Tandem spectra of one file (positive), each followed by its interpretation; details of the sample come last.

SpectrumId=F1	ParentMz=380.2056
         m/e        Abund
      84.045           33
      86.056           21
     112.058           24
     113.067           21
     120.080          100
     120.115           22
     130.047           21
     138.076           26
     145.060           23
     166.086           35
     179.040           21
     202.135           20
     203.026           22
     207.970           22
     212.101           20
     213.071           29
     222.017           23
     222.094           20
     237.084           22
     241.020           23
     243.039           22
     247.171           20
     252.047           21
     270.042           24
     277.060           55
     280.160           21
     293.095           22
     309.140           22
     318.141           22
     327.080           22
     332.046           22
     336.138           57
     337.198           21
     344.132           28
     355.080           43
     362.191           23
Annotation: Losses from the precursor: H2O to 362.191, HNCO to 337.198. Low-mass fragments fit 120.115 C4H14N3O+. Formula: undetermined. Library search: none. Observed at 398 s.

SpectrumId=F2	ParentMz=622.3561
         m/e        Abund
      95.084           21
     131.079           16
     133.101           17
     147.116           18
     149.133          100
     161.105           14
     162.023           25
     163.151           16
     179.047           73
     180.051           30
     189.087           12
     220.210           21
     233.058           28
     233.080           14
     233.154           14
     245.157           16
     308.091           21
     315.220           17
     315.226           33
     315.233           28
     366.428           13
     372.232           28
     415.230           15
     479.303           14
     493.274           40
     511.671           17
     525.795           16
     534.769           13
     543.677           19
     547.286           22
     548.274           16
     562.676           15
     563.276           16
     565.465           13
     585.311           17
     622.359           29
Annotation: Losses from the precursor: C3H9N to 563.276. Low-mass fragments fit 149.133 C11H17+. Formula: undetermined. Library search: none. Observed at 771 s.

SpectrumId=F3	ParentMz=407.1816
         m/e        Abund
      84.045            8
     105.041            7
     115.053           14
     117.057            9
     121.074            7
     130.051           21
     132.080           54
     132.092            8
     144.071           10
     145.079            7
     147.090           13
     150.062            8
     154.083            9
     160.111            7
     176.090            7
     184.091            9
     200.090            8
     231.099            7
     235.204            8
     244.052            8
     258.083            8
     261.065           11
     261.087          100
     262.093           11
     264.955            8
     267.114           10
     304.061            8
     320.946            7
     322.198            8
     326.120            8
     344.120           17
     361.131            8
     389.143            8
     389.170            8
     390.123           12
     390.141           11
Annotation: Formula candidates: C21H28FN2O3S+ 0.58. The first would be C21H27FN2O3S as [M+H]+. Assuming C21H28FN2O3S+: fragments: 389.170 C21H26FN2O2S+, 361.131 C20H22FO3S+, 261.087 C14H14FN2S+, 261.065 C13H10FN2O3+, 231.099 C14H15O3+, 176.090 C8H15FNS+, 160.111 C11H14N+, 130.051 C5H8NO3+, 115.053 C9H7+, 84.045 C4H6NO+. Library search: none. Observed at 356 s.

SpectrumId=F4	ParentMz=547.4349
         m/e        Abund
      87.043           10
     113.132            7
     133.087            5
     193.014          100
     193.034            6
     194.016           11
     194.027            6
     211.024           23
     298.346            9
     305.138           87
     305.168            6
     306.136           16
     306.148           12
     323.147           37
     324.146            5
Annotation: Low-mass fragments fit 113.132 C8H17+, 87.043 C4H7O2+. Formula: undetermined. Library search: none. Observed at 966 s.

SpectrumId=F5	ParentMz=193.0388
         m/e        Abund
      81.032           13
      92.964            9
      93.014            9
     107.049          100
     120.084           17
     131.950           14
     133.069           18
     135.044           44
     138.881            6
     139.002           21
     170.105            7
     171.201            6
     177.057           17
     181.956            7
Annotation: Formula candidates: C7H5N4O3+ 0.27. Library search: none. Observed at 1099 s.

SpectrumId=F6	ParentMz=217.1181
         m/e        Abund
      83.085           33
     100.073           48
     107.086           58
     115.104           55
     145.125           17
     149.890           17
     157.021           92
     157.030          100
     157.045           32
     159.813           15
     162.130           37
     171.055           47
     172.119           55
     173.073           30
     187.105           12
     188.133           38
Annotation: Losses from the precursor: CH2O to 187.105. Low-mass fragments fit 107.086 C8H11+, 83.085 C6H11+. Formula: undetermined. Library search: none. Observed at 1008 s.

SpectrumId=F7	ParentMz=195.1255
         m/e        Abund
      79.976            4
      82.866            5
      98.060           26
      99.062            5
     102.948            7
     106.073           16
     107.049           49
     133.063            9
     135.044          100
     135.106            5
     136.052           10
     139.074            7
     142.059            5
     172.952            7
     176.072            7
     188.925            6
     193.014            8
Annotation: Losses from the precursor: C3H9N to 136.052. Formula candidates: C9H15N4O+ 0.26. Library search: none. Observed at 366 s.

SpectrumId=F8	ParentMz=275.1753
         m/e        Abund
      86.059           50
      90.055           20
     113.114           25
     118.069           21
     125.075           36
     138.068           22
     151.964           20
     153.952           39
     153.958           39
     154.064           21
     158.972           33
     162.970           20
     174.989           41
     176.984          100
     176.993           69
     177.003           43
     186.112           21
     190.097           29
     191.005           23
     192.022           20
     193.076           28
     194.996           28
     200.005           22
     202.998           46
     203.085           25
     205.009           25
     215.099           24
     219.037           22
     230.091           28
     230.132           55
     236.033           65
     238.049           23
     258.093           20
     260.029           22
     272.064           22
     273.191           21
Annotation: Low-mass fragments fit 90.055 C3H8NO2+, 86.059 C4H8NO+. Formula: undetermined. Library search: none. Observed at 395 s.

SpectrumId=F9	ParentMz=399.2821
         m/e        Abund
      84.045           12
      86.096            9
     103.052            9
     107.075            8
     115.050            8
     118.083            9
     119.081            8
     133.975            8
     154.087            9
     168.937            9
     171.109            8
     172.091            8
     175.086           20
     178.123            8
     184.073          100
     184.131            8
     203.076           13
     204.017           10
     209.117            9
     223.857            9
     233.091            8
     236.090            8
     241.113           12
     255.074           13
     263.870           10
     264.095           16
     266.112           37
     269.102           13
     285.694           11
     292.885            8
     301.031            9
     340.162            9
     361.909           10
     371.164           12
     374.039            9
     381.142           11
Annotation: Low-mass fragments fit 86.096 C5H12N+. Formula: undetermined. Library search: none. Observed at 493 s.

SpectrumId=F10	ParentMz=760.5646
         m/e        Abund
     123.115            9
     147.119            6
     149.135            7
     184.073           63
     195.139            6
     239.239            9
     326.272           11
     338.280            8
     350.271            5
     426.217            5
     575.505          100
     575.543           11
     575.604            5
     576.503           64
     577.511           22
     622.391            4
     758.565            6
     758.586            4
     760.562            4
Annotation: Tentatively the lipid PS O-35:2 (C41H78NO9P, [M+H]+). This scan alone may not settle the call. Observed at 885 s.
Annotated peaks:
  123.115 C9H15+
  184.073 C5H15NO4P+
  195.139 C12H19O2+
  239.239 C16H31O+
  326.272 C19H36NO3+
  338.280 C17H41NO3P+
  350.271 C21H36NO3+
  575.505 C37H67O4+
  575.543 C38H71O3+

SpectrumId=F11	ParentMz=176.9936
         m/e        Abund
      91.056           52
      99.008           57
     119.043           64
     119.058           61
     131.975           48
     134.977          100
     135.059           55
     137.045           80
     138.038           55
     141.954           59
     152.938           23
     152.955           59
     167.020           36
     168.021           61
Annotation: Losses from the precursor: H2O + NH3 to 141.954. Low-mass fragments fit 99.008 C4H3O3+. Formula: undetermined. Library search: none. Observed at 561 s.

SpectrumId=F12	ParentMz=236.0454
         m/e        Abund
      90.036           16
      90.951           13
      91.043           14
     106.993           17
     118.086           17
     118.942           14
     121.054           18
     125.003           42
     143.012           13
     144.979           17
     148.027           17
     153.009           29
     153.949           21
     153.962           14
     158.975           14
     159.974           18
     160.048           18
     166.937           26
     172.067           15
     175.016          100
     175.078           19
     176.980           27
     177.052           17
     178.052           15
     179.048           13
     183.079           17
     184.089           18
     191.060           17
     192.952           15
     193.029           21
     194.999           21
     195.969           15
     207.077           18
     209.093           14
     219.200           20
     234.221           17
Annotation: Losses from the precursor: C3H9NO2 to 144.979. Formula: undetermined. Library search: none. Observed at 489 s.

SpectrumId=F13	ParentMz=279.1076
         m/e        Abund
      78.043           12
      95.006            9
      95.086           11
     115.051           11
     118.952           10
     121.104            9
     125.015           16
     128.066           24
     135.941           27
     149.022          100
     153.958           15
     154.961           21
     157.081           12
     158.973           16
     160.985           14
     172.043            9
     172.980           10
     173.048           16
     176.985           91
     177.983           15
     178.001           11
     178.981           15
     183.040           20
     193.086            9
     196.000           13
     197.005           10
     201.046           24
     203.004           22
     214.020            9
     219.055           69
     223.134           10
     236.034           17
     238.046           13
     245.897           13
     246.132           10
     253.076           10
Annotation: Low-mass fragments fit 95.086 C7H11+. Formula: undetermined. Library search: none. Observed at 573 s.

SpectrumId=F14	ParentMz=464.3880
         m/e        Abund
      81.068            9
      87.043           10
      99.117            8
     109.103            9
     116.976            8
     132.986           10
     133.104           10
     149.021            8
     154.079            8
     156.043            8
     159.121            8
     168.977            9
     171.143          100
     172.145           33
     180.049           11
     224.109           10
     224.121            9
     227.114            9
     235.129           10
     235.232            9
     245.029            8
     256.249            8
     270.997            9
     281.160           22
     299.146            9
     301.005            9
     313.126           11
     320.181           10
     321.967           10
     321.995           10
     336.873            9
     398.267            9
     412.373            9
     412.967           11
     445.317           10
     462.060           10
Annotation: Low-mass fragments fit 109.103 C8H13+, 99.117 C7H15+, 87.043 C4H7O2+. Formula: undetermined. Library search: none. Observed at 922 s.

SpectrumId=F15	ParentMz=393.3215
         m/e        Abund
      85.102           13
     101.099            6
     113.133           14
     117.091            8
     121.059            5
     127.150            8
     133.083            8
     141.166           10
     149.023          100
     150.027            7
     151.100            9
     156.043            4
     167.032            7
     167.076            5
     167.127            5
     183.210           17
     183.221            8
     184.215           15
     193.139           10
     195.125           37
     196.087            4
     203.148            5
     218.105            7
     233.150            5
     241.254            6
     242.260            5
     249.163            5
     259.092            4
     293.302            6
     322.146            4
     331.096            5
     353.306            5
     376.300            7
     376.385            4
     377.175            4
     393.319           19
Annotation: Low-mass fragments fit 127.150 C9H19+, 113.133 C8H17+, 85.102 C6H13+. Formula: undetermined. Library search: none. Observed at 989 s.
